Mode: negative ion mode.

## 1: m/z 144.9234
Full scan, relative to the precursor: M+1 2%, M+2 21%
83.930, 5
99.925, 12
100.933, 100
Likely inorganic or metal-containing ion. Elutes at 10.8 min. Collision energy 35.

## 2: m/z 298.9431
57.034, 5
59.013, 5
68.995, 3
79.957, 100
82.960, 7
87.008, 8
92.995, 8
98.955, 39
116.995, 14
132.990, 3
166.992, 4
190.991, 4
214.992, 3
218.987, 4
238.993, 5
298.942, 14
Likely inorganic or metal-containing ion. Elutes at 10.8 min. Collision energy 35.

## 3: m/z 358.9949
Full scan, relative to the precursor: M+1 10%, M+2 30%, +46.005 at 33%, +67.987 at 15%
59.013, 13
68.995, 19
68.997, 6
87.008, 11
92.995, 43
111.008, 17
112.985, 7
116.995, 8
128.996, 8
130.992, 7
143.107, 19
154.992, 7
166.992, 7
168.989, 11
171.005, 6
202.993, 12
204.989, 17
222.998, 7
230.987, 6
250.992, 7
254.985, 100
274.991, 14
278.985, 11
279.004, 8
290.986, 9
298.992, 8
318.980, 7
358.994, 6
Likely metal adduct ion. A better scan would help confirm this. Elutes at 10.8 min. Collision energy 35.

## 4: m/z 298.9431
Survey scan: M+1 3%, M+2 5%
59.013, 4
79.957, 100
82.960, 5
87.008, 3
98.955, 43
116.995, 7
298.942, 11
Likely inorganic or metal-containing ion. Elutes at 10.8 min. Collision energy 35.

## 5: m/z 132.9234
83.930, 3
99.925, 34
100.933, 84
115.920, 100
Likely inorganic or metal-containing ion. Elutes at 10.8 min. Collision energy 35.

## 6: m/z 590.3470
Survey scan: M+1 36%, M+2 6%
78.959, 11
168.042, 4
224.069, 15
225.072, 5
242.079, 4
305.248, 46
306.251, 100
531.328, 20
Tentative composition C29H53NO9P-. Some main peaks are unassigned, so the spectrum may be mixed. Elutes at 10.8 min. Collision energy 35.

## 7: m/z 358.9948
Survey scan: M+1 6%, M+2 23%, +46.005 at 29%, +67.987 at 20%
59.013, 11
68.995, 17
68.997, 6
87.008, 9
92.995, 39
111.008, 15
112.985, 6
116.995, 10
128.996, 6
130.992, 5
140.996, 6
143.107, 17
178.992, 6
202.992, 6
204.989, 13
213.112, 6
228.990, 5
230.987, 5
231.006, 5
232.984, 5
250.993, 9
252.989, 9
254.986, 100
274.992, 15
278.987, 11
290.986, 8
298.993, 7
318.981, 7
Likely metal adduct ion. A better scan would help confirm this. Elutes at 10.8 min. Collision energy 35.

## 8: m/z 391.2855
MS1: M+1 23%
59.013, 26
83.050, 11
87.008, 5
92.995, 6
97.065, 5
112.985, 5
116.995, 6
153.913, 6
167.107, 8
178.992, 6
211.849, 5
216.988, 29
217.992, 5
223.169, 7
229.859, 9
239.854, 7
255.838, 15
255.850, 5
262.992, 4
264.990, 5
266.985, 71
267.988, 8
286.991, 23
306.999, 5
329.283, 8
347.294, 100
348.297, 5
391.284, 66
Likely formula C24H40O4 ([M-H]-, ion C24H39O4-). Elutes at 10.8 min. Collision energy 35.

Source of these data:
Sample origin: Homo sapiens
Acquired on: Thermo Orbitrap Fusion Lumos Tribrid
Time: day 28 after CAR T infusion
Clinical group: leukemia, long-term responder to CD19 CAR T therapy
Material: bone marrow serum
Method: reversed-phase negative
Treatment: CD19 CAR T cell therapy
This injection: outcome: Long-term responders
Dataset: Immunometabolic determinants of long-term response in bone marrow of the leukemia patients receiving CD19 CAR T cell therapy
